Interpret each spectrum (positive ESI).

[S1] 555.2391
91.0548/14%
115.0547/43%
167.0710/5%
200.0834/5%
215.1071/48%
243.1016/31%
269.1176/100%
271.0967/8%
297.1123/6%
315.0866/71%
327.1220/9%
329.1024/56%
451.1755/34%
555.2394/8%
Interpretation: Best ion formula, uncertain: C34H35O7+. tR 421 s.
Peak assignments: 91.0548 = C7H7+; 115.0547 = C9H7+; 167.0710 = C9H11O3+; 215.1071 = C14H15O2+; 243.1016 = C15H15O3+; 269.1176 = C17H17O3+; 271.0967 = C16H15O4+; 297.1123 = C18H17O4+; 315.0866 = C17H15O6+; 329.1024 = C18H17O6+; 451.1755 = C26H27O7+; 555.2394 = C34H35O7+ precursor

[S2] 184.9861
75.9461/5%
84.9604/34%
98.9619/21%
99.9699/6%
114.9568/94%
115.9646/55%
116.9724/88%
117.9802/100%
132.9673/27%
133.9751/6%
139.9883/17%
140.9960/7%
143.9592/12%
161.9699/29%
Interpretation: Likely inorganic or metal-containing ion. tR 342 s.

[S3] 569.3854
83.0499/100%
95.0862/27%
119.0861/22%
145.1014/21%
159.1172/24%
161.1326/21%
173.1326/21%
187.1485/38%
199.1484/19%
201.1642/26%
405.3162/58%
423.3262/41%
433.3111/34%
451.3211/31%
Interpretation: Best ion formula, uncertain: C35H53O6+. tR 442 s.
Peak assignments: 83.0499 = C5H7O+; 95.0862 = C7H11+; 119.0861 = C9H11+; 145.1014 = C11H13+; 159.1172 = C12H15+; 161.1326 = C12H17+; 173.1326 = C13H17+; 187.1485 = C14H19+; 199.1484 = C15H19+; 201.1642 = C15H21+; 405.3162 = C29H41O+; 423.3262 = C29H43O2+; 433.3111 = C30H41O2+; 451.3211 = C30H43O3+

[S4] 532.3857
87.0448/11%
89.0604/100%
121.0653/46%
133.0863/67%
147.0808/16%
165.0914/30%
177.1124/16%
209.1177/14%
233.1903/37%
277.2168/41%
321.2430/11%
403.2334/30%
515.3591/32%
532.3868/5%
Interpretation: Likely CC(C)(C)CC(C)(C)c1ccc(OCCOCCOCCOCCOCCOCCOCCO)cc1 (C28H50O8, [M+NH4]+). Class: Benzene and substituted derivatives. tR 373 s.
Possible structures for C28H50O8 [M+NH4]+ (probability): 74% CC(C)(C)CC(C)(C)c1ccc(OCCOCCOCCOCCOCCOCCOCCO)cc1; 26% other
Peak assignments: 87.0448 = C4H7O2+; 121.0653 = C8H9O+; 147.0808 = C10H11O+; 165.0914 = C10H13O2+; 209.1177 = C12H17O3+; 233.1903 = C16H25O+; 277.2168 = C18H29O2+; 403.2334 = C20H35O8+; 515.3591 = C28H51O8+; 532.3868 = C28H54NO8+ precursor

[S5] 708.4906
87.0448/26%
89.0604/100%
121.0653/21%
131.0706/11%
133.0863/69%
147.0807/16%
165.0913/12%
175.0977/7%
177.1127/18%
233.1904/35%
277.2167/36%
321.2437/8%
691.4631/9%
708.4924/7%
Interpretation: [M+NH4]+ of C36H66O12; best candidate, uncertain: Octoxynol-11, CC(C)(C)CC(C)(C)c1ccc(OCCOCCOCCOCCOCCOCCOCCOCCOCCOCCOCCO)cc1. tR 366 s.
Possible structures for C36H66O12 [M+NH4]+ (probability): 58% Octoxynol-11, CC(C)(C)CC(C)(C)c1ccc(OCCOCCOCCOCCOCCOCCOCCOCCOCCOCCOCCO)cc1; 8% CCCCCCCCc1ccc(OCCOCCOCCOCCOCCOCCOCCOCCOCCOCCOCCO)cc1; 34% other
Peak assignments: 87.0448 = C4H7O2+; 89.0604 = C4H9O2+; 121.0653 = C8H9O+; 131.0706 = C6H11O3+; 133.0863 = C6H13O3+; 147.0807 = C10H11O+; 165.0913 = C10H13O2+; 175.0977 = C8H15O4+; 177.1127 = C8H17O4+; 233.1904 = C16H25O+; 277.2167 = C18H29O2+; 321.2437 = C20H33O3+; 691.4631 = C36H67O12+; 708.4924 = C36H70NO12+ precursor

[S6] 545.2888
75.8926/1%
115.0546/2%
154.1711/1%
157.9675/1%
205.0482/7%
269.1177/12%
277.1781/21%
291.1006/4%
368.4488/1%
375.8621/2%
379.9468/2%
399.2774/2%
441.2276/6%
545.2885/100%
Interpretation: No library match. Formula candidates: C32H42NaO6+, score 0.19. Small ions: 115.0546 C9H7+. tR 422 s.

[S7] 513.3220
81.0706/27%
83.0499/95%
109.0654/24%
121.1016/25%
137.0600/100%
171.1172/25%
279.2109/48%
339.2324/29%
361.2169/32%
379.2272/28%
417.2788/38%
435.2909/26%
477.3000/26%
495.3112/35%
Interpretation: Best ion formula, uncertain: C31H45O6+. tR 428 s.
Peak assignments: 81.0706 = C6H9+; 83.0499 = C5H7O+; 109.0654 = C7H9O+; 121.1016 = C9H13+; 137.0600 = C8H9O2+; 171.1172 = C13H15+; 279.2109 = C21H27+; 339.2324 = C23H31O2+; 379.2272 = C25H31O3+; 435.2909 = C29H39O3+; 495.3112 = C31H43O5+

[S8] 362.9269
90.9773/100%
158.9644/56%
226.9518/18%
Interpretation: Likely inorganic or metal-containing ion. tR 614 s.

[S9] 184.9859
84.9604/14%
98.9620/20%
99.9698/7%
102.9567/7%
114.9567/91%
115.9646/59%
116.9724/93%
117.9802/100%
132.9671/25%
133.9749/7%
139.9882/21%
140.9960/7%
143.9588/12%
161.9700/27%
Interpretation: Likely inorganic or metal-containing ion. tR 415 s.

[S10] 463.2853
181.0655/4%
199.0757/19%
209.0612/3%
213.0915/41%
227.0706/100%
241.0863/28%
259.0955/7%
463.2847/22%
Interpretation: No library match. Formula candidates: C30H39O4+, score 0.87. If C30H39O4+: fragment formulas: 241.0863 C15H13O3+, 227.0706 C14H11O3+, 213.0915 C14H13O2+, 199.0757 C13H11O2+, 181.0655 C13H9O+. tR 441 s.

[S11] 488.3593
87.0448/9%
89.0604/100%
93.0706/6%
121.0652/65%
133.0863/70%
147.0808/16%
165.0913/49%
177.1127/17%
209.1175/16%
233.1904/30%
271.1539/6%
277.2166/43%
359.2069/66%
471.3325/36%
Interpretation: Likely CC(C)(C)CC(C)(C)c1ccc(OCCOCCOCCOCCOCCOCCO)cc1 (C26H46O7, [M+NH4]+). tR 376 s.
Possible structures for C26H46O7 [M+NH4]+ (probability): 78% CC(C)(C)CC(C)(C)c1ccc(OCCOCCOCCOCCOCCOCCO)cc1; 22% other
Peak assignments: 87.0448 = C4H7O2+; 93.0706 = C7H9+; 121.0652 = C8H9O+; 147.0808 = C10H11O+; 165.0913 = C10H13O2+; 209.1175 = C12H17O3+; 233.1904 = C16H25O+; 359.2069 = C18H31O7+; 471.3325 = C26H47O7+

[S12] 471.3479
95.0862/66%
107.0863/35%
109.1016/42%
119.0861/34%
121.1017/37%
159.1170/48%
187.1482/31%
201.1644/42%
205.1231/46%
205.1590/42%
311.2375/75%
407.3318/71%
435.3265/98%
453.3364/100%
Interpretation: Ion C30H47O4+, likely [M+H]+ of C30H46O4; structure open. tR 416 s.
Possible structures for C30H46O4 [M+H]+ (probability): 7% C=C(C)C1CCC2(C(=O)O)CCC3(C)C(CCC4C5(C)CCC(=O)C(C)(C)C5C(O)CC43C)C12; 6% 7-Oxo-ganoderic acid Z, CC(=CCCC(C)C1CCC2(C)C3=C(CCC12C)C1(C)CCC(O)C(C)(C)C1CC3=O)C(=O)O; 87% other
Peak assignments: 95.0862 = C7H11+; 107.0863 = C8H11+; 109.1016 = C8H13+; 119.0861 = C9H11+; 121.1017 = C9H13+; 159.1170 = C12H15+; 187.1482 = C14H19+; 201.1644 = C15H21+; 205.1231 = C13H17O2+; 205.1590 = C14H21O+; 311.2375 = C22H31O+; 407.3318 = C29H43O+; 435.3265 = C30H43O2+

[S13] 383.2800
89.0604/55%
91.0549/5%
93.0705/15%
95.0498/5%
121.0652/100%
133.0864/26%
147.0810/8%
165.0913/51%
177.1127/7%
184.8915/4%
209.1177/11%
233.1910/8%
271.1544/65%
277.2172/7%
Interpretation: Likely Triton X-45(n=4), CC(C)(C)CC(C)(C)c1ccc(OCCOCCOCCOCCO)cc1 (C22H38O5, [M+H]+). tR 379 s.
Possible structures for C22H38O5 [M+H]+ (probability): 76% Triton X-45(n=4), CC(C)(C)CC(C)(C)c1ccc(OCCOCCOCCOCCO)cc1; 24% other
Peak assignments: 91.0549 = C7H7+; 93.0705 = C7H9+; 95.0498 = C6H7O+; 121.0652 = C8H9O+; 147.0810 = C10H11O+; 165.0913 = C10H13O2+; 209.1177 = C12H17O3+; 233.1910 = C16H25O+; 271.1544 = C14H23O5+; 277.2172 = C18H29O2+

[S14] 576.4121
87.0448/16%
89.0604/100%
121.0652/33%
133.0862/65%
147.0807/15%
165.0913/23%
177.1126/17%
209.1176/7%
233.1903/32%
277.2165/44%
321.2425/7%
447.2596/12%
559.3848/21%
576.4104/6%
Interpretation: [M+NH4]+ of C30H54O9; best candidate, uncertain: Anapoe-X-114, CC(C)(C)CC(C)(C)c1ccc(OCCOCCOCCOCCOCCOCCOCCOCCO)cc1. tR 371 s.
Possible structures for C30H54O9 [M+NH4]+ (probability): 53% Anapoe-X-114, CC(C)(C)CC(C)(C)c1ccc(OCCOCCOCCOCCOCCOCCOCCOCCO)cc1; 11% CCCCCCCCc1ccc(OCCOCCOCCOCCOCCOCCOCCOCCO)cc1; 36% other
Peak assignments: 87.0448 = C4H7O2+; 89.0604 = C4H9O2+; 121.0652 = C8H9O+; 133.0862 = C6H13O3+; 147.0807 = C10H11O+; 165.0913 = C10H13O2+; 177.1126 = C8H17O4+; 209.1176 = C12H17O3+; 233.1903 = C16H25O+; 277.2165 = C18H29O2+; 447.2596 = C22H39O9+; 559.3848 = C30H55O9+; 576.4104 = C30H58NO9+ precursor

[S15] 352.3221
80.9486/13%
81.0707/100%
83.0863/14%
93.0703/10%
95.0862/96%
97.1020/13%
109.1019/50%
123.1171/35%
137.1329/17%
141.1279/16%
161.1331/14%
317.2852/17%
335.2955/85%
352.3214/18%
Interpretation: Tentatively the lipid FA 22:3 (C22H38O2, [M+NH4]+). tR 471 s.
Peak assignments: 81.0707 = C6H9+; 83.0863 = C6H11+; 93.0703 = C7H9+; 95.0862 = C7H11+; 97.1020 = C7H13+; 109.1019 = C8H13+; 123.1171 = C9H15+; 137.1329 = C10H17+; 141.1279 = C9H17O+; 161.1331 = C12H17+; 317.2852 = C22H37O+; 335.2955 = C22H39O2+; 352.3214 = C22H42NO2+ precursor

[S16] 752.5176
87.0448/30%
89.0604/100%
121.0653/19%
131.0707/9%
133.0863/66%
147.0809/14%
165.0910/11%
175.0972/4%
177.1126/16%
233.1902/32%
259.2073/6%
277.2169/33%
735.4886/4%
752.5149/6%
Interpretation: [M+NH4]+ of C38H70O13; best candidate, uncertain: CC(C)(C)CC(C)(C)c1ccc(OCCOCCOCCOCCOCCOCCOCCOCCOCCOCCOCCOCCO)cc1. tR 365 s.
Possible structures for C38H70O13 [M+NH4]+ (probability): 59% CC(C)(C)CC(C)(C)c1ccc(OCCOCCOCCOCCOCCOCCOCCOCCOCCOCCOCCOCCO)cc1; 8% CCCCCCCCc1ccc(OCCOCCOCCOCCOCCOCCOCCOCCOCCOCCOCCOCCO)cc1; 33% other
Peak assignments: 87.0448 = C4H7O2+; 89.0604 = C4H9O2+; 121.0653 = C8H9O+; 131.0707 = C6H11O3+; 133.0863 = C6H13O3+; 147.0809 = C10H11O+; 165.0910 = C10H13O2+; 175.0972 = C8H15O4+; 177.1126 = C8H17O4+; 233.1902 = C16H25O+; 259.2073 = C18H27O+; 277.2169 = C18H29O2+; 752.5149 = C38H74NO13+ precursor

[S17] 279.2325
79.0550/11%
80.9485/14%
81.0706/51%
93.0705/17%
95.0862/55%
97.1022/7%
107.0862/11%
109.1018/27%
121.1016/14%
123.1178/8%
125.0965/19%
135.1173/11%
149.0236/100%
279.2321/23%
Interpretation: The ion is C18H31O2+. Class: Fatty Acyls. tR 406 s.
Peak assignments: 79.0550 = C6H7+; 81.0706 = C6H9+; 93.0705 = C7H9+; 95.0862 = C7H11+; 97.1022 = C7H13+; 107.0862 = C8H11+; 109.1018 = C8H13+; 121.1016 = C9H13+; 123.1178 = C9H15+; 125.0965 = C8H13O+; 135.1173 = C10H15+; 279.2321 = C18H31O2+ precursor

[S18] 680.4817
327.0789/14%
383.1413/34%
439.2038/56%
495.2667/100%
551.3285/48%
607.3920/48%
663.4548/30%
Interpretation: Likely Tris(2,4-di-tert-butylphenyl)phosphate, CC(C)(C)c1ccc(OP(=O)(Oc2ccc(C(C)(C)C)cc2C(C)(C)C)Oc2ccc(C(C)(C)C)cc2C(C)(C)C)c(C(C)(C)C)c1 (C42H63O4P, [M+NH4]+). tR 604 s.
Possible structures for C42H63O4P [M+NH4]+ (probability): 84% Tris(2,4-di-tert-butylphenyl)phosphate, CC(C)(C)c1ccc(OP(=O)(Oc2ccc(C(C)(C)C)cc2C(C)(C)C)Oc2ccc(C(C)(C)C)cc2C(C)(C)C)c(C(C)(C)C)c1; 16% other
Peak assignments: 327.0789 = C18H16O4P+; 383.1413 = C22H24O4P+; 439.2038 = C26H32O4P+; 495.2667 = C30H40O4P+; 607.3920 = C38H56O4P+; 663.4548 = C42H64O4P+

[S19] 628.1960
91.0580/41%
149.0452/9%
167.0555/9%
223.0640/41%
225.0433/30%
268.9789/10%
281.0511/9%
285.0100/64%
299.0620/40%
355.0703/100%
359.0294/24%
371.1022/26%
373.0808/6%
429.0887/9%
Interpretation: Likely siloxane background ion. tR 599 s.

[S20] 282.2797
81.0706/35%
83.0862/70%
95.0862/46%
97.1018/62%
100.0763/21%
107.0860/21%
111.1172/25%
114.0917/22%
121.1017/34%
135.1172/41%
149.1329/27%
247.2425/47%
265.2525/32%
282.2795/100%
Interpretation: Tentatively the lipid FA 18:1 amide (C18H35NO, [M+H]+). tR 498 s.
Peak assignments: 81.0706 = C6H9+; 83.0862 = C6H11+; 95.0862 = C7H11+; 97.1018 = C7H13+; 100.0763 = C5H10NO+; 107.0860 = C8H11+; 111.1172 = C8H15+; 114.0917 = C6H12NO+; 121.1017 = C9H13+; 135.1172 = C10H15+; 149.1329 = C11H17+; 247.2425 = C18H31+; 282.2795 = C18H36NO+ precursor

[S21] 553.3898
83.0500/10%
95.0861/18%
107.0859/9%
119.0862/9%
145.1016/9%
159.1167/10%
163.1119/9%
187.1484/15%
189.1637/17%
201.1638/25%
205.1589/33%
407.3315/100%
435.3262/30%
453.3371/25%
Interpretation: Ion C35H53O5+, likely [M+H]+ of C35H52O5; structure open. tR 545 s.
Possible structures for C35H52O5 [M+H]+ (probability): 21% Rehmannic acid, CC=C(C)C(=O)OC1CC(C)(C)CC2C3=CCC4C5(C)CCC(=O)C(C)(C)C5CCC4(C)C3(C)CCC12C(=O)O; 5% Lantadene B, CC(C)=CC(=O)OC1CC(C)(C)CC2C3=CCC4C5(C)CCC(=O)C(C)(C)C5CCC4(C)C3(C)CCC12C(=O)O; 74% other
Peak assignments: 83.0500 = C5H7O+; 95.0861 = C7H11+; 107.0859 = C8H11+; 119.0862 = C9H11+; 145.1016 = C11H13+; 159.1167 = C12H15+; 163.1119 = C11H15O+; 187.1484 = C14H19+; 189.1637 = C14H21+; 201.1638 = C15H21+; 205.1589 = C14H21O+; 407.3315 = C29H43O+; 435.3262 = C30H43O2+; 453.3371 = C30H45O3+

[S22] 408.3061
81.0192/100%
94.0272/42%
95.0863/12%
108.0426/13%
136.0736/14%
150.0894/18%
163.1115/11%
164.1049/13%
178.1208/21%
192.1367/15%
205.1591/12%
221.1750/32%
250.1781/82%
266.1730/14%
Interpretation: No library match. Formula: undetermined. Small ions: 95.0863 C7H11+. tR 547 s.

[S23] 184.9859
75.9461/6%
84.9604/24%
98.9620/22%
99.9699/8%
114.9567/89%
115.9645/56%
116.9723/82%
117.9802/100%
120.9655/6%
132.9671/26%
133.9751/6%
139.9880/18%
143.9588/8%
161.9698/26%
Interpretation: Likely inorganic or metal-containing ion. tR 370 s.

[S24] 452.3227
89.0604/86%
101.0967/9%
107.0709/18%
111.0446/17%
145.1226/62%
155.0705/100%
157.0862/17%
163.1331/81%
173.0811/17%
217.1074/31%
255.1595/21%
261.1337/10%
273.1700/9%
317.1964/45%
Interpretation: Likely Bis[2-(2-butoxyethoxy)ethyl] hexandioate, CCCCOCCOCCOC(=O)CCCCC(=O)OCCOCCOCCCC (C22H42O8, [M+NH4]+). tR 373 s.
Possible structures for C22H42O8 [M+NH4]+ (probability): 71% Bis[2-(2-butoxyethoxy)ethyl] hexandioate, CCCCOCCOCCOC(=O)CCCCC(=O)OCCOCCOCCCC; 3% bis[2-(2-butoxyethoxy)ethyl] 2-propylpropanedioate, CCCCOCCOCCOC(=O)C(CCC)C(=O)OCCOCCOCCCC; 26% other
Peak assignments: 89.0604 = C4H9O2+; 101.0967 = C6H13O+; 107.0709 = C4H11O3+; 111.0446 = C6H7O2+; 145.1226 = C8H17O2+; 155.0705 = C8H11O3+; 157.0862 = C8H13O3+; 163.1331 = C8H19O3+; 173.0811 = C8H13O4+; 217.1074 = C10H17O5+

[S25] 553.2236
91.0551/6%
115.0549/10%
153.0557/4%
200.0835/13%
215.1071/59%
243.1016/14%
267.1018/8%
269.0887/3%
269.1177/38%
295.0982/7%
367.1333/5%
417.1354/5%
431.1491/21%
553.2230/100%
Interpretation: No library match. Formula: undetermined. Small ions: 153.0557 C8H9O3+, 115.0549 C9H7+, 91.0551 C7H7+. tR 405 s.

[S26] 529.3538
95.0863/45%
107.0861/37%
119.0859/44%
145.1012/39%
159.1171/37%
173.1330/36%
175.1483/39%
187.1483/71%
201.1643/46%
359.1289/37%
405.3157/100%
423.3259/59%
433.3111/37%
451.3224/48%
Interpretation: Ion C32H49O6+, likely [M+H]+ of C32H48O6; structure open. tR 366 s.
Peak assignments: 95.0863 = C7H11+; 107.0861 = C8H11+; 119.0859 = C9H11+; 145.1012 = C11H13+; 159.1171 = C12H15+; 173.1330 = C13H17+; 175.1483 = C13H19+; 187.1483 = C14H19+; 201.1643 = C15H21+; 405.3157 = C29H41O+; 423.3259 = C29H43O2+; 433.3111 = C30H41O2+; 451.3224 = C30H43O3+

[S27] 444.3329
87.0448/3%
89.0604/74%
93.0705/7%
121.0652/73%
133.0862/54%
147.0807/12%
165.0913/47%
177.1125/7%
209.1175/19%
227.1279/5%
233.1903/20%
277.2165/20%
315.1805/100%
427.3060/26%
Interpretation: Likely CC(C)(C)CC(C)(C)c1ccc(OCCOCCOCCOCCOCCO)cc1 (C24H42O6, [M+NH4]+). Class: Benzene and substituted derivatives. tR 377 s.
Possible structures for C24H42O6 [M+NH4]+ (probability): 77% CC(C)(C)CC(C)(C)c1ccc(OCCOCCOCCOCCOCCO)cc1; 23% other
Peak assignments: 93.0705 = C7H9+; 121.0652 = C8H9O+; 147.0807 = C10H11O+; 165.0913 = C10H13O2+; 209.1175 = C12H17O3+; 227.1279 = C12H19O4+; 233.1903 = C16H25O+; 315.1805 = C16H27O6+; 427.3060 = C24H43O6+

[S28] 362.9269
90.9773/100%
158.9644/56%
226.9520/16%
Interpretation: Likely salt cluster ion: C5H5O10Na6+. tR 557 s.

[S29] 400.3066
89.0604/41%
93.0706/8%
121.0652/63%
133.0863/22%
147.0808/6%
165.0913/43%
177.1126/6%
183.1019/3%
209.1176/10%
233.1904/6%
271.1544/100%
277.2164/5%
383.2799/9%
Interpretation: Likely Triton X-45(n=4), CC(C)(C)CC(C)(C)c1ccc(OCCOCCOCCOCCO)cc1 (C22H38O5, [M+NH4]+). tR 378 s.
Possible structures for C22H38O5 [M+NH4]+ (probability): 79% Triton X-45(n=4), CC(C)(C)CC(C)(C)c1ccc(OCCOCCOCCOCCO)cc1; 21% other
Peak assignments: 93.0706 = C7H9+; 121.0652 = C8H9O+; 147.0808 = C10H11O+; 165.0913 = C10H13O2+; 209.1176 = C12H17O3+; 271.1544 = C14H23O5+; 383.2799 = C22H39O5+

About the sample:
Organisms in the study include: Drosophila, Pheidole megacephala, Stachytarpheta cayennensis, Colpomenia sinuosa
Acquired on: Q Exactive
Preparation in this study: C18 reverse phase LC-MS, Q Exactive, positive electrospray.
This injection: method: C18 reverse phase, positive mode, Q Exactive; extract: methanol-water (7:3); latitude and longitude as deposited: 21.62 N, 158.01 W
Project: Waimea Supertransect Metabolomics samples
